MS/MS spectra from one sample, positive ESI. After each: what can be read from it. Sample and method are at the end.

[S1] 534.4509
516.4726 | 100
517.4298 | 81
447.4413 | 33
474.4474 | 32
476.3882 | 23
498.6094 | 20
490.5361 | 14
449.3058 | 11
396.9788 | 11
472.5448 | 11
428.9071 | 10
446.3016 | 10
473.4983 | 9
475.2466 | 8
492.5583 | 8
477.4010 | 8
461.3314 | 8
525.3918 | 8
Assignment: Tentative composition C33H60NO4+. tR 83.0 min.

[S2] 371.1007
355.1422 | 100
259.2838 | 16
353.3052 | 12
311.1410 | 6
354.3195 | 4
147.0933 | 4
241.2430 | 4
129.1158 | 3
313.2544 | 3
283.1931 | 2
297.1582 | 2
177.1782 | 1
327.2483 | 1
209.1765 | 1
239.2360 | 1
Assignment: Reads as siloxane background ion. A better scan would help confirm this. tR 83.6 min.

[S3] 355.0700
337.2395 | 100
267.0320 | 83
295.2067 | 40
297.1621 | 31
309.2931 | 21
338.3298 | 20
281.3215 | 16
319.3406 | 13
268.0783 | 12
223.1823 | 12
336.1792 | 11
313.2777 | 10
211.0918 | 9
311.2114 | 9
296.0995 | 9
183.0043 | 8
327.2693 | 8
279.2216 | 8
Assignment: Reads as siloxane background ion. A better scan would help confirm this. tR 83.0 min.

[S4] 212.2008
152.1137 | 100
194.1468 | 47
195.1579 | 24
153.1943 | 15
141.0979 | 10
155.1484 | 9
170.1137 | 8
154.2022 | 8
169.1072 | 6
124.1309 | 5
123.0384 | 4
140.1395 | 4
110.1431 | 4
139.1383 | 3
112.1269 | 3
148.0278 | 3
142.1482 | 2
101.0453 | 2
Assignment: Tentative composition C13H26NO+. Some main peaks are unassigned, so the spectrum may be mixed. tR 83.1 min.

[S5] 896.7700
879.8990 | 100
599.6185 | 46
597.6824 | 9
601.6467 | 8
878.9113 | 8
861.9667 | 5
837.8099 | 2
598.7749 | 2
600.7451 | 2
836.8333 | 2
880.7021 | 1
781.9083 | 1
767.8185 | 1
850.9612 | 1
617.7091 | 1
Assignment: Tentative composition C57H102NO6+. Some main peaks are unassigned, so the spectrum may be mixed. tR 83.3 min.

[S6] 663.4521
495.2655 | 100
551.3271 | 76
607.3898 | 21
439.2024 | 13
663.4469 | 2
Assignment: Likely Tris(2,4-di-tert-butylphenyl)phosphate, CC(C)(C)c1ccc(OP(=O)(Oc2ccc(C(C)(C)C)cc2C(C)(C)C)Oc2ccc(C(C)(C)C)cc2C(C)(C)C)c(C(C)(C)C)c1 (C42H63O4P, [M+H]+). Likely class: Organic phosphoric acids and derivatives. tR 83.4 min.
Chance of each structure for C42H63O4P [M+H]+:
- 0.80 Tris(2,4-di-tert-butylphenyl)phosphate, CC(C)(C)c1ccc(OP(=O)(Oc2ccc(C(C)(C)C)cc2C(C)(C)C)Oc2ccc(C(C)(C)C)cc2C(C)(C)C)c(C(C)(C)C)c1
- 0.04 tris(3,5-ditert-butylphenyl) phosphate, CC(C)(C)c1cc(OP(=O)(Oc2cc(C(C)(C)C)cc(C(C)(C)C)c2)Oc2cc(C(C)(C)C)cc(C(C)(C)C)c2)cc(C(C)(C)C)c1
- 0.16 none of these
Fragment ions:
- 663.4469 precursor
- 607.3898 C38H56O4P+ (C4H8 lost)
- 551.3271 C34H48O4P+
- 495.2655 C30H40O4P+
- 439.2024 C26H32O4P+

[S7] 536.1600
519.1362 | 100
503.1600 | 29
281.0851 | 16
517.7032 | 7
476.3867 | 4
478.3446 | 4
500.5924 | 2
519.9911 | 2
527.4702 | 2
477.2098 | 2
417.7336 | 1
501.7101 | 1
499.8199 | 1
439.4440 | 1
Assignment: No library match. Formula candidates: C21H30NO15+ 0.42; C34H22N3O4+ 0.08. Precursor loses NH3 to 519.1362. tR 83.2 min.

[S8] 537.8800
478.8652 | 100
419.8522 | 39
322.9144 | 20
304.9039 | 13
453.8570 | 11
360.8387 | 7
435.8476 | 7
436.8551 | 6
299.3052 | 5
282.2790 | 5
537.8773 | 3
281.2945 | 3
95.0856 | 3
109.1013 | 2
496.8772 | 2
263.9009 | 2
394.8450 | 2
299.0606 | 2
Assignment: Reads as inorganic or metal-containing ion. tR 83.2 min.

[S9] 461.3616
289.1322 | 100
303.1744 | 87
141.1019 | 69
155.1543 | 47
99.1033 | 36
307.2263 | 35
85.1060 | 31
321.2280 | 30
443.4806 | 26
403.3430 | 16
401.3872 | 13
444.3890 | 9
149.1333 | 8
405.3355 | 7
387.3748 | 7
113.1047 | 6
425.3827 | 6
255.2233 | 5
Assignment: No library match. No confident formula. Fragments with one fitting formula: 155.1543 C9H19N2+, 149.1333 C11H17+. tR 83.4 min.

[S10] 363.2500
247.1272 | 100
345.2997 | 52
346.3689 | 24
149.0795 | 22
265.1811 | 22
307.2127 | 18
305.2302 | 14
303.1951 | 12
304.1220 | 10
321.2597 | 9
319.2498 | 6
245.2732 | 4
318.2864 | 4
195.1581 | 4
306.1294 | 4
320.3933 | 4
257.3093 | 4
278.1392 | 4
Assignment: Ion formula C22H35O4+; adduct and structure open. A better scan would help confirm this. Some main peaks are unassigned, so the spectrum may be mixed. tR 83.3 min.

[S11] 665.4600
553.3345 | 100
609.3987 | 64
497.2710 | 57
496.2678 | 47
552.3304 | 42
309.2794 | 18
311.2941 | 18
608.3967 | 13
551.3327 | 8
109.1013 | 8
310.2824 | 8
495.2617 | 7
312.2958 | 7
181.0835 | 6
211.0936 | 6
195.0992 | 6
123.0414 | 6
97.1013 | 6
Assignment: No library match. No confident formula. Precursor loses C4H8 to 609.3987. Fragments with one fitting formula: 109.1013 C8H13+, 97.1013 C7H13+. tR 82.9 min.

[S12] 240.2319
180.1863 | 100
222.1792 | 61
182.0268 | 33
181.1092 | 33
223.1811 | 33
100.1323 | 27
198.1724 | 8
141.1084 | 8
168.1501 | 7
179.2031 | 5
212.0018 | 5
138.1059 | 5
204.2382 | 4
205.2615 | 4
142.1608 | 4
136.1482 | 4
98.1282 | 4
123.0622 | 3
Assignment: Tentative composition C15H30NO+. Some main peaks are unassigned, so the spectrum may be mixed. tR 83.6 min.

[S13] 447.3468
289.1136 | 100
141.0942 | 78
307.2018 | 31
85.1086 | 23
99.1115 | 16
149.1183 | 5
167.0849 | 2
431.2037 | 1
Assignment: Tentative composition C28H47O4+. Some main peaks are unassigned, so the spectrum may be mixed. tR 83.0 min.

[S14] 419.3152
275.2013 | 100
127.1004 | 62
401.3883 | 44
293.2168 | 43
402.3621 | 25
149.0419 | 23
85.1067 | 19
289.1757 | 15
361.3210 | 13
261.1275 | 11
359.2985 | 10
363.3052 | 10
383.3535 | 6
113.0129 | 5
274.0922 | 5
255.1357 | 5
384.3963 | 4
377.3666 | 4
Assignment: Tentative composition C26H43O4+. Some main peaks are unassigned, so the spectrum may be mixed. tR 83.5 min.

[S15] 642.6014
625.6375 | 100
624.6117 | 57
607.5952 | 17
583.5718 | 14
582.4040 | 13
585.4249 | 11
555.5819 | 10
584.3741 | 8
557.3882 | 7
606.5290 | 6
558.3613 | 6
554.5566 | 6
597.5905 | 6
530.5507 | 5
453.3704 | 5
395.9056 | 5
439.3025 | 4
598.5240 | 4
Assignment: Ion formula C39H80NO5+; adduct and structure open. A better scan would help confirm this. tR 83.2 min.

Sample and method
Organism: Mus musculus; MERS coronavirus
Instrument: LTQ Orbitrap Velos
Preparation in this study: MPLEx chloroform/methanol extraction of lung homogenate; lipid (organic) phase analysed by LC-MS/MS on an LTQ Orbitrap Velos, positive mode, HSS T3 column.
Sample metadata: strain: C57BL/6J-hDPP4; method: lipidomics LC-MS/MS positive mode, LTQ Orbitrap Velos, HSS T3; material: lung; treatment: icMERS-CoV MA1 infection, 5x10^4 pfu; time: day 7; dose: 5x10^4 pfu
Project: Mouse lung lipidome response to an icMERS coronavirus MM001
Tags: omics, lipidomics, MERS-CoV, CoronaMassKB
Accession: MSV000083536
